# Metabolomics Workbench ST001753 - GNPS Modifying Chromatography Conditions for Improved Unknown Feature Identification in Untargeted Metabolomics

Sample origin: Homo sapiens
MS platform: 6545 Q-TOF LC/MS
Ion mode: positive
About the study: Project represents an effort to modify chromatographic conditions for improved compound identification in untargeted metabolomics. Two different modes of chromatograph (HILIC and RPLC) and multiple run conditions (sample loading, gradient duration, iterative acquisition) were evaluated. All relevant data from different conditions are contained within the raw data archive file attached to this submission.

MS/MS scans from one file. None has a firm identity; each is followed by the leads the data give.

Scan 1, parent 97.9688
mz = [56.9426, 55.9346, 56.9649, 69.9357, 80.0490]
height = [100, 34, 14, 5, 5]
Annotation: Likely inorganic or metal-containing ion. Confidence 0.80.

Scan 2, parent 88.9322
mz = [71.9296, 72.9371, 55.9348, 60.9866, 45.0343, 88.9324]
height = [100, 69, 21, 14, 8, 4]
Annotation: Likely inorganic or metal-containing ion. Confidence 0.80.

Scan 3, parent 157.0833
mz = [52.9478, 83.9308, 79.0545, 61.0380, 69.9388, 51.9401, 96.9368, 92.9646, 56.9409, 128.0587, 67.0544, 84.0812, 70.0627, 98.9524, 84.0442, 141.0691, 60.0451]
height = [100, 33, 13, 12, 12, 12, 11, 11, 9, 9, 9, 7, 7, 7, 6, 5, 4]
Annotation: Low-mass fragments fit 84.0812 C5H10N+, 84.0442 C4H6NO+.

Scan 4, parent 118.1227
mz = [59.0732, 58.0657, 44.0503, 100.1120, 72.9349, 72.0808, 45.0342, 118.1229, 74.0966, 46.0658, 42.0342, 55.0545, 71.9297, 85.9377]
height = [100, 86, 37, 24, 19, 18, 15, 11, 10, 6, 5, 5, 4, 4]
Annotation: Likely N,N-Diethylethanolamine, CCN(CC)CCO (C6H15NO, [M+H]+). Confidence 0.79.
Annotated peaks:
- 42.0342 = C2H4N+ loss of C4H12O
- 44.0503 = C2H6N+ loss of C4H10O
- 45.0342 = C2H5O+ loss of C4H11N
- 46.0658 = C2H8N+ loss of C4H8O
- 55.0545 = C4H7+ loss of C2H9NO
- 58.0657 = C3H8N+ loss of C3H8O
- 72.0808 = C4H10N+ loss of C2H6O
- 74.0966 = C4H12N+ loss of C2H4O
- 100.1120 = C6H14N+ loss of H2O
- 118.1229 = precursor
Candidates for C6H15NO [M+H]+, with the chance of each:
- N,N-Diethylethanolamine, CCN(CC)CCO: 0.79
- none of these: 0.21

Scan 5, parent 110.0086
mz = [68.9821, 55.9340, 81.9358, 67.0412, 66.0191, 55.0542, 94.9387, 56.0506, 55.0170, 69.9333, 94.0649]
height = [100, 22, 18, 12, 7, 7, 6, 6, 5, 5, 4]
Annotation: Likely inorganic or metal-containing ion. Confidence 0.80.

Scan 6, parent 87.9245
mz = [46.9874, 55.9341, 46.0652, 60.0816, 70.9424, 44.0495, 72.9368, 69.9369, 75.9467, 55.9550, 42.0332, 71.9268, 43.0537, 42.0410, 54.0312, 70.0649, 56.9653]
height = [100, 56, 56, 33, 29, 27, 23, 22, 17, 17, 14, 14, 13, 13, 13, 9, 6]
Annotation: Likely inorganic or metal-containing ion. Confidence 0.80.

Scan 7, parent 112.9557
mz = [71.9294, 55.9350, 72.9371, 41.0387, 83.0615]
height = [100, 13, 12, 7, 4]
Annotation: Likely inorganic or metal-containing ion. Confidence 0.80.

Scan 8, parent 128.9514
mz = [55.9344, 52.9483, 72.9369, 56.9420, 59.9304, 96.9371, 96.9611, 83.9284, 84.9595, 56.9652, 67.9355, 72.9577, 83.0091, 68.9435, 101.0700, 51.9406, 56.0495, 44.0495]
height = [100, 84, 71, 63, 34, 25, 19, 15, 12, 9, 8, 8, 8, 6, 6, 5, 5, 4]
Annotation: Likely inorganic or metal-containing ion. Confidence 0.80.

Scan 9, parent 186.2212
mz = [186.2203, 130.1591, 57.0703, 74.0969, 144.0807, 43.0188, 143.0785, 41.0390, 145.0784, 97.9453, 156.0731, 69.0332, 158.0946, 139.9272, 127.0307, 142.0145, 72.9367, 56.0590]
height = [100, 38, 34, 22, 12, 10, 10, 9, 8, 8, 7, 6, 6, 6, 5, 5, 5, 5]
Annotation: The ion is C12H28N+.

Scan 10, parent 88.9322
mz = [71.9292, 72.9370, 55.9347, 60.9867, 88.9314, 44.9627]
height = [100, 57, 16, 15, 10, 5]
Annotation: Likely inorganic or metal-containing ion. Confidence 0.80.

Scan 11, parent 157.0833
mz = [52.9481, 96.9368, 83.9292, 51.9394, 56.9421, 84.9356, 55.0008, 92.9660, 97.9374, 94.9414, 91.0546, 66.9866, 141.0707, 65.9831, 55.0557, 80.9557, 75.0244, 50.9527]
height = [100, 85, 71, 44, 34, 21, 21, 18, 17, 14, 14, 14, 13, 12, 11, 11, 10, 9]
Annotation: Likely inorganic or metal-containing ion. Confidence 0.80.

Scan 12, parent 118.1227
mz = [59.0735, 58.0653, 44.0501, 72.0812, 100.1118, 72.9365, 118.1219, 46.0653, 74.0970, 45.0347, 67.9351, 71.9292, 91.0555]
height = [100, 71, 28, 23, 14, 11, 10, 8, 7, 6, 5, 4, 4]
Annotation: Likely N,N-Diethylethanolamine, CCN(CC)CCO (C6H15NO, [M+H]+). Confidence 0.79.
Annotated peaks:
- 44.0501 = C2H6N+ loss of C4H10O
- 46.0653 = C2H8N+ loss of C4H8O
- 58.0653 = C3H8N+ loss of C3H8O
- 72.0812 = C4H10N+ loss of C2H6O
- 74.0970 = C4H12N+ loss of C2H4O
- 100.1118 = C6H14N+ loss of H2O
- 118.1219 = precursor
Candidates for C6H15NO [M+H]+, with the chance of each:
- N,N-Diethylethanolamine, CCN(CC)CCO: 0.79
- none of these: 0.21

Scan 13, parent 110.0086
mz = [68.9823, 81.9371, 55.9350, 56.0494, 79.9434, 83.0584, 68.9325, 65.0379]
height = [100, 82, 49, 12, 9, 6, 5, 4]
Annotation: Likely inorganic or metal-containing ion. Confidence 0.80.

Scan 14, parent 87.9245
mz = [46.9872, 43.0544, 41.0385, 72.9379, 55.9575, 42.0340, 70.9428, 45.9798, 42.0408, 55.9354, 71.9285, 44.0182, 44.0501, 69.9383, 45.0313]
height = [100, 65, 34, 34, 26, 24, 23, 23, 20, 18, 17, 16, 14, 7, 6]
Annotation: Likely inorganic or metal-containing ion. Confidence 0.80.

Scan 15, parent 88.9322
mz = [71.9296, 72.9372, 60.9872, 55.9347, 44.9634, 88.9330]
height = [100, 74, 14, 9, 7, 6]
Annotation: Likely inorganic or metal-containing ion. Confidence 0.80.

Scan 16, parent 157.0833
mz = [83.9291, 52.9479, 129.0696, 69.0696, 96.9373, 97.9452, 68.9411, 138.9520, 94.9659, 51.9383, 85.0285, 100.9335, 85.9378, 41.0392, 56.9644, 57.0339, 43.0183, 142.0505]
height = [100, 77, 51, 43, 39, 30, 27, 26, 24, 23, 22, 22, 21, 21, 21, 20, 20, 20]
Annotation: Low-mass fragments fit 85.0285 C4H5O2+.

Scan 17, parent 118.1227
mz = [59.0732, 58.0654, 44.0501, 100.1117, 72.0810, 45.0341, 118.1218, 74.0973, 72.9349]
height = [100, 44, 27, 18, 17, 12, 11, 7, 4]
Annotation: Likely N,N-Diethylethanolamine, CCN(CC)CCO (C6H15NO, [M+H]+). Class: Organonitrogen compounds. Confidence 0.80.
Annotated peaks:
- 44.0501 = C2H6N+ loss of C4H10O
- 45.0341 = C2H5O+ loss of C4H11N
- 58.0654 = C3H8N+ loss of C3H8O
- 72.0810 = C4H10N+ loss of C2H6O
- 100.1117 = C6H14N+ loss of H2O
- 118.1218 = precursor
Candidates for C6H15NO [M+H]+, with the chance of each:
- N,N-Diethylethanolamine, CCN(CC)CCO: 0.80
- none of these: 0.20

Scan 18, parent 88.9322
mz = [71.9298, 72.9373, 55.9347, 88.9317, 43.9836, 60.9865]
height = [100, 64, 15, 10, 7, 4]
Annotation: Likely inorganic or metal-containing ion. Confidence 0.80.

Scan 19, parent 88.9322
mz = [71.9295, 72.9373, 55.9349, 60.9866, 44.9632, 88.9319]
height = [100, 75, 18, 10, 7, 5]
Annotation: Likely inorganic or metal-containing ion. Confidence 0.80.

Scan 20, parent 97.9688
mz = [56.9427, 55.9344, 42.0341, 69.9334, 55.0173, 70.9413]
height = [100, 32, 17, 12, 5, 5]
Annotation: Likely inorganic or metal-containing ion. Confidence 0.80.

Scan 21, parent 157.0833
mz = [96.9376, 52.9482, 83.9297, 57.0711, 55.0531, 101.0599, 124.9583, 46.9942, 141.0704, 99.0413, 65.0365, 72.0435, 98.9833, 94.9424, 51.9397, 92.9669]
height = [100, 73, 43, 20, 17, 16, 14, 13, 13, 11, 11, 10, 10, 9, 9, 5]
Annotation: Likely inorganic or metal-containing ion. Confidence 0.80.

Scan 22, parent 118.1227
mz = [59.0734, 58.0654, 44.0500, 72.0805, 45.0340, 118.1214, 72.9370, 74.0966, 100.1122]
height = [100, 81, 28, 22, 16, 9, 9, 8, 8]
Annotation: Likely N,N-Diethylethanolamine, CCN(CC)CCO (C6H15NO, [M+H]+). Confidence 0.80.
Annotated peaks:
- 44.0500 = C2H6N+ loss of C4H10O
- 45.0340 = C2H5O+ loss of C4H11N
- 58.0654 = C3H8N+ loss of C3H8O
- 72.0805 = C4H10N+ loss of C2H6O
- 74.0966 = C4H12N+ loss of C2H4O
- 100.1122 = C6H14N+ loss of H2O
- 118.1214 = precursor
Candidates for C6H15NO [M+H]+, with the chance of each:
- N,N-Diethylethanolamine, CCN(CC)CCO: 0.80
- none of these: 0.20

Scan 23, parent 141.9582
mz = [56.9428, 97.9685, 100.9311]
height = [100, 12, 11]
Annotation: Likely inorganic or metal-containing ion. Confidence 0.80.

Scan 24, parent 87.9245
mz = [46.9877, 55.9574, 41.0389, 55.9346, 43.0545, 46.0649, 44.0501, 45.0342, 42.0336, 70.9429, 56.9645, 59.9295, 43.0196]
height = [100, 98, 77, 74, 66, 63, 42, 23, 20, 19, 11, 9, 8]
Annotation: Not annotated.

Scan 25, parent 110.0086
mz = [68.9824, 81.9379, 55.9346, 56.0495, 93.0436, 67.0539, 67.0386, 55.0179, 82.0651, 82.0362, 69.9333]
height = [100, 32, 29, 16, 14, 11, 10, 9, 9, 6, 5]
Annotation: Likely inorganic or metal-containing ion. Confidence 0.80.
